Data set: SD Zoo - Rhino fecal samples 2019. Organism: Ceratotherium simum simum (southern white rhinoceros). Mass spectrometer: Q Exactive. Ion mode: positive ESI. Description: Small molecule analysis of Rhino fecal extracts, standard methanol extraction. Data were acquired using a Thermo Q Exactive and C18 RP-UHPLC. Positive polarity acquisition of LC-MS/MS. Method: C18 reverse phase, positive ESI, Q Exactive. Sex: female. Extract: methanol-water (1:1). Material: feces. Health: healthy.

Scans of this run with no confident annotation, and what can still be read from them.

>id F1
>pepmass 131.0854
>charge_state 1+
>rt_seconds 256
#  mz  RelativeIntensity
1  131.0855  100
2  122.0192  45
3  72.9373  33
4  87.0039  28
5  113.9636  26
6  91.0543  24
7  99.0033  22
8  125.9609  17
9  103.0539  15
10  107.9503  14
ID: Precursor loses C2H4 to 103.0539. Small ions: 103.0539 C8H7+, 91.0543 C7H7+. Possible markers: 91.0543 (benzyl or tropylium). Formula: undetermined. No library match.

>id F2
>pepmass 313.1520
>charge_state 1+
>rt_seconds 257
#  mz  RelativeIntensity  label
1  281.1258  100  C15H18N2NaO2+ (CH4O lost)
2  299.1366  53  C15H20N2NaO3+ (CH2 lost)
3  313.1540  24  C16H22N2NaO3+ precursor
4  72.0810  23  C4H10N+
5  186.1486  19  C10H20NO2+
6  81.0699  10  C6H9+
7  282.1285  8
8  168.1378  8  C10H18NO+
9  95.0852  6  C7H11+
10  119.0854  5  C9H11+
ID: Ion formula probably C16H22N2NaO3+. A better scan would help confirm this. Confidence 0.70.

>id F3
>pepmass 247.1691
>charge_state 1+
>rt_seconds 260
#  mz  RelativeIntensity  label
1  247.1694  100  C16H23O2+ precursor
2  124.0868  47
3  211.1483  30  C16H19+ (2 H2O lost)
4  119.0852  28  C9H11+
5  201.1635  26  C15H21+ (CH2O2 lost)
6  229.1590  25  C16H21O+ (H2O lost)
7  133.1012  25  C10H13+
8  131.0856  23  C10H11+
9  149.0958  23  C10H13O+ (C6H10O lost)
10  91.0542  23  C7H7+
ID: Composition C16H23O2+; not identified further. Confidence 0.99.

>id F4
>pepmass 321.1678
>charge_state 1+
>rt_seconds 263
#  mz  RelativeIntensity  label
1  321.1675  100  C16H26NaO5+ precursor
2  105.0701  12  C8H9+
3  81.0699  12  C6H9+
4  93.0699  11  C7H9+
5  95.0856  10  C7H11+
6  133.1008  9  C10H13+
7  107.0856  9  C8H11+
8  177.1267  7  C12H17O+
9  147.1173  6  C11H15+
10  174.0251  6
ID: Ion formula probably C16H26NaO5+. A better scan would help confirm this. Confidence 0.65.
Structure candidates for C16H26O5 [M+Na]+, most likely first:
Artemether, COC1OC2OC3(C)CCC4C(C)CCC(C1C)C24OO3 25%
something else 75%

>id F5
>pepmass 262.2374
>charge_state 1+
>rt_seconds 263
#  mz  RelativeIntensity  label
1  262.2385  100  C14H32NO3+ precursor
2  214.2160  40  C13H28NO+ (CH4O2 lost)
3  137.0595  31
4  199.0637  24
5  217.0748  22
6  109.0646  17  C7H9O+
7  122.0805  14  C4H12NO3+
8  81.0700  14  C6H9+
9  245.1531  12
10  95.0857  9  C7H11+
ID: Ion formula probably C14H32NO3+. Confidence 0.70.
Structure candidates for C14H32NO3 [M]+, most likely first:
CCCCCCCCCC[N+](CO)(CO)CCO (in silico) 11%
CCCCCCCCCC[N+](O)(CCO)CCO (in silico) 6%
something else 83%

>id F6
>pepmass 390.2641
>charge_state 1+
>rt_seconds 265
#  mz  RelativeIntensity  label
1  390.2638  100  C23H36NO4+ precursor
2  372.2535  46  C23H34NO3+ (H2O lost)
3  272.2007  12  C18H26NO+
4  163.8449  5
5  157.0993  5
6  114.8828  5
7  195.8271  4
8  196.8091  4
9  367.3288  4
10  69.0702  4  C5H9+
ID: Ion formula probably C23H36NO4+. Confidence 0.80.
Structure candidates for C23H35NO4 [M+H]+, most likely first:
CCC1CCC2(C)CN(CC)C3C4C(O)C2C13C1CC2CCC4(O)C1C(=O)O2 9%
CCC1(O)CCC2(CO1)C1CCC3=C4C(CC3)C(C(=O)OC)CC42CN(C)C1 4%
something else 87%

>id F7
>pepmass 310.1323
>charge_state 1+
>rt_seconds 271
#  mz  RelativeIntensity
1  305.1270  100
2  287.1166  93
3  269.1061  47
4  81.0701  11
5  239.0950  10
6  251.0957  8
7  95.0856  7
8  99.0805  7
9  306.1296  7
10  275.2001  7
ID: Small ions: 99.0805 C6H11O+, 95.0856 C7H11+, 81.0701 C6H9+. Formula: undetermined. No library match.

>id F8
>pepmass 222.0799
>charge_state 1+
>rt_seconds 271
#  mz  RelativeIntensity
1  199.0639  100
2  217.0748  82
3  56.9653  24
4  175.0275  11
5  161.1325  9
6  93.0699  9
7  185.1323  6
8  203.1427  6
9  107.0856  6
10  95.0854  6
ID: Reads as calcium adduct ion (CaC10H16NO2+). Confidence 0.53.

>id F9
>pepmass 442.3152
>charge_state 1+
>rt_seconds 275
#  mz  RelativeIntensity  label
1  144.1017  100  C7H14NO2+
2  356.2429  83  C19H34NO5+ (C5H10O lost)
3  126.0911  42  C7H12NO+
4  212.1652  24  C12H22NO2+
5  338.2315  17  C19H32NO4+
6  98.0963  15  C6H12N+
7  101.0597  11  C5H9O2+
8  116.1067  10  C6H14NO+
9  230.1754  9  C12H24NO3+
10  357.2462  9
ID: Ion formula probably C24H44NO6+. Confidence 0.86.

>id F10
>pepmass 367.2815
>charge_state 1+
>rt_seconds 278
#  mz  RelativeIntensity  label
1  367.2821  100  C20H40NaO4+ precursor
2  305.2079  21
3  349.1996  9
4  123.0413  7  C5H8NaO2+
5  104.1038  5
6  237.1096  4
7  279.0601  4
8  197.8158  4
9  85.0279  4  C4H5O2+
10  95.0850  3  C7H11+
ID: Ion formula probably C20H40NaO4+. A better scan would help confirm this. Confidence 0.83.

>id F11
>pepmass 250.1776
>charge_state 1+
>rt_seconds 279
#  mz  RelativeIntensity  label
1  250.1774  100  C13H25NNaO2+ precursor
2  95.0855  25  C7H11+
3  81.0700  18  C6H9+
4  109.1012  15  C8H13+
5  67.0544  13  C5H7+
6  93.0697  11  C7H9+
7  193.0831  11
8  111.0441  9  C6H7O2+
9  121.1009  7  C9H13+
10  107.0855  7  C8H11+
ID: C13H25NNaO2+; most likely C13H25NO2 as [M+Na]+. No structure assigned. This ion alone may not settle the call. Confidence 0.79.

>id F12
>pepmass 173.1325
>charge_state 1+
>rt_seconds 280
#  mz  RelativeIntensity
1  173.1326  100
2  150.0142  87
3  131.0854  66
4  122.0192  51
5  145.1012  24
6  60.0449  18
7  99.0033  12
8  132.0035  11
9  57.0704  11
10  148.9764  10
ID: Composition C13H17+; not identified further.

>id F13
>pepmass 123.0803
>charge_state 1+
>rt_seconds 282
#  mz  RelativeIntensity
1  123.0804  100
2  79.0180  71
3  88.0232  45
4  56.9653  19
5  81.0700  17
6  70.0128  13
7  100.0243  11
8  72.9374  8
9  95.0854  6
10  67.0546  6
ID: C8H11O+; most likely C8H10O as [M+H]+. No structure assigned.

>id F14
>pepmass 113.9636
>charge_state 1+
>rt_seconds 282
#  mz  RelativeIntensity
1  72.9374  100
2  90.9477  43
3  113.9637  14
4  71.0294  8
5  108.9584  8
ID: Reads as iron adduct ion (FeC2H4NO+). Confidence 0.97.

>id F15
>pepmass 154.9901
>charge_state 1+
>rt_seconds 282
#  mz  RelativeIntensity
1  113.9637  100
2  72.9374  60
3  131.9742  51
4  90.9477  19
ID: Reads as inorganic or metal-containing ion. Confidence 0.80.

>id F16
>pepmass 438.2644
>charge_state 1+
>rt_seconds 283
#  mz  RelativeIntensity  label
1  144.1019  100  C7H14NO2+
2  438.2637  62  C27H36NO4+ precursor
3  420.2512  24
4  173.1321  18  C13H17+
5  187.1478  16  C14H19+
6  95.0854  15  C7H11+
7  189.1634  15  C14H21+
8  145.1013  15  C11H13+
9  177.1638  15  C13H21+
10  119.0855  15  C9H11+
ID: Ion formula probably C27H36NO4+. A better scan would help confirm this. Confidence 0.88.

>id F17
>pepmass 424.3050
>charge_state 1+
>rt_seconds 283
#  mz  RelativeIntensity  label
1  256.1907  100  C14H26NO3+
2  212.1645  81  C12H22NO2+
3  424.3086  48  C24H42NO5+ precursor
4  238.1799  45  C14H24NO2+
5  166.1589  19  C11H20N+
6  102.0913  17  C5H12NO+
7  95.0853  16  C7H11+
8  121.1010  14  C9H13+
9  81.0700  14  C6H9+
10  93.0701  13  C7H9+
ID: Ion formula probably C24H42NO5+. Confidence 0.66.

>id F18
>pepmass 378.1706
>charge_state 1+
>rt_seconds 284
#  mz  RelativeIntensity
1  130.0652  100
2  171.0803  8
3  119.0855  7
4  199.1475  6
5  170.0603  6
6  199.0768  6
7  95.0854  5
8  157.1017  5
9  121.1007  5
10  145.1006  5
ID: Small ions: 145.1006 C11H13+, 130.0652 C9H8N+, 121.1007 C9H13+, 119.0855 C9H11+, 95.0854 C7H11+. Possible markers: 130.0652 (indole methylene). Formula: undetermined. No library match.

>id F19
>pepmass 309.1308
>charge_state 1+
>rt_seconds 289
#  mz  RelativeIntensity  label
1  309.1314  100  C14H22NaO6+ precursor
2  81.0701  21  C6H9+
3  109.0648  19  C7H9O+
4  291.1958  10
5  95.0855  10  C7H11+
6  93.0698  8  C7H9+
7  69.0703  8  C5H9+
8  121.1012  7  C9H13+
9  107.0856  5  C8H11+
10  123.0806  5  C8H11O+
ID: Ion formula probably C14H22NaO6+. A better scan would help confirm this. Confidence 0.80.

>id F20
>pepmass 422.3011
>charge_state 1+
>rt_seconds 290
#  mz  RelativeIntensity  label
1  146.0924  100  C5H12N3O2+
2  422.3033  18  C23H40N3O4+ precursor
3  121.1010  14  C9H13+
4  93.0699  14  C7H9+
5  107.0855  14  C8H11+
6  95.0856  10  C7H11+
7  81.0700  9  C6H9+
8  135.1165  9  C10H15+
9  79.0545  8  C6H7+
10  277.2162  7  C18H29O2+
ID: Ion formula probably C23H40N3O4+. Confidence 0.75.

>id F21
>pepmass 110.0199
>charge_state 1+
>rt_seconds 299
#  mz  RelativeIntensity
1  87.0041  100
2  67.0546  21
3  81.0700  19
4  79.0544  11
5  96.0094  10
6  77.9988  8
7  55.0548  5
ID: Formula: undetermined. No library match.

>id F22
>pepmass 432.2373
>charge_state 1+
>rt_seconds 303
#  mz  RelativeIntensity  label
1  105.0697  100  C8H9+
2  121.0647  27  C8H9O+
3  136.0619  13
4  69.0337  10  C4H5O+
5  137.0460  8
6  167.0075  5
7  81.0701  5  C6H9+
8  97.8893  5
ID: C24H34NO6+; most likely C24H30O6 as [M+NH4]+. No structure assigned. A better scan would help confirm this. Confidence 0.92.

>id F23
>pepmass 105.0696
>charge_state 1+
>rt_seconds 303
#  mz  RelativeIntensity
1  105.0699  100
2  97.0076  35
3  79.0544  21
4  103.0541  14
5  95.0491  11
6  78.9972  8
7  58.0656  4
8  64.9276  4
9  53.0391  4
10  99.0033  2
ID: Composition C8H9+; not identified further.

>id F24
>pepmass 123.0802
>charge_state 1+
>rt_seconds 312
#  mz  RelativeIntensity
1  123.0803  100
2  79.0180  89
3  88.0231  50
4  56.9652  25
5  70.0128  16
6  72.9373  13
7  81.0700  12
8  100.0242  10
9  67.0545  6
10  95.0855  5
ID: C8H11O+; most likely C8H10O as [M+H]+. No structure assigned.

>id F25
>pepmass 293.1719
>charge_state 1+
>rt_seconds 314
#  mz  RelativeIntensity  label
1  293.1720  100  C15H26NaO4+ precursor
2  275.2009  25
3  81.0699  17  C6H9+
4  109.0646  15  C7H9O+
5  107.0853  11  C8H11+
6  95.0856  11  C7H11+
7  93.0698  10  C7H9+
8  163.1119  9  C11H15O+
9  133.1013  8  C10H13+
10  119.0854  8  C9H11+
ID: C15H26NaO4+; most likely C15H26O4 as [M+Na]+. No structure assigned. Confidence 0.72.

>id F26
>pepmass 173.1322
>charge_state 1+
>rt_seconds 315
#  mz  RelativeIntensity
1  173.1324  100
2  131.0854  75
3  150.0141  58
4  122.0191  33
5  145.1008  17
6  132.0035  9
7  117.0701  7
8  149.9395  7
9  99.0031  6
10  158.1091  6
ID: Composition C13H17+; not identified further.

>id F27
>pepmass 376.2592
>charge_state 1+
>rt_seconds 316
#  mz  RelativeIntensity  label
1  376.2592  100  C21H34N3O3+ precursor
2  302.1858  17  C17H24N3O2+ (C4H10O lost)
3  57.0704  12  C4H9+ (*C(C)(C)C)
4  293.1852  9  C16H25N2O3+ (C5H9N lost)
5  292.2017  8  C16H26N3O2+ (*Nc1cc(NC(=O)C(C)(C)C)cc(NC(=O)C(C)(C)C)c1)
6  209.1282  7  C11H17N2O2+
7  275.1754  5  C16H23N2O2+ (*c1cc(NC(=O)C(C)(C)C)cc(NC(=O)C(C)(C)C)c1)
8  303.1885  3
9  218.1292  2  C12H16N3O+
10  105.0701  2  C8H9+
ID: Likely CC(C)(C)C(=O)Nc1cc(NC(=O)C(C)(C)C)cc(NC(=O)C(C)(C)C)c1 (C21H33N3O3, [M+H]+). Confidence 0.75.
Structure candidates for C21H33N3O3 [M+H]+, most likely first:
CC(C)(C)C(=O)Nc1cc(NC(=O)C(C)(C)C)cc(NC(=O)C(C)(C)C)c1 75%
something else 25%

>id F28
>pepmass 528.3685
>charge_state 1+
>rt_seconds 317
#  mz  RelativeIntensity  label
1  528.3685  100  C32H50NO5+ precursor
2  216.1385  19  C14H18NO+
3  298.2742  9  C18H36NO2+
4  174.0915  7  C11H12NO+
5  523.4741  5
6  306.8883  4
7  185.1329  4  C14H17+
8  257.0846  4
9  61.0753  3
ID: Ion formula probably C32H50NO5+. A better scan would help confirm this. Confidence 0.76.

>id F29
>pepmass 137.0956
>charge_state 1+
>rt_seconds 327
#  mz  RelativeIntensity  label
1  137.0962  100  C9H13O+ precursor
2  128.9506  38
3  95.0853  37  C7H11+ (C2H2O lost)
4  81.0700  31  C6H9+ (C3H4O lost)
5  55.9348  27
6  109.1011  22  C8H13+ (CO lost)
7  67.0545  20  C5H7+ (C4H6O lost)
8  109.0647  12  C7H9O+ (C2H4 lost)
9  93.0698  10  C7H9+ (C2H4O lost)
10  79.0544  8  C6H7+ (C3H6O lost)
ID: Composition C9H13O+; not identified further. Confidence 1.00.

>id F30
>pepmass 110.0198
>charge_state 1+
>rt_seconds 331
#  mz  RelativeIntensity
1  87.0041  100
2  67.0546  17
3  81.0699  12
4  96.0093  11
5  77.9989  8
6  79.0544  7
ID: Formula: undetermined. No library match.
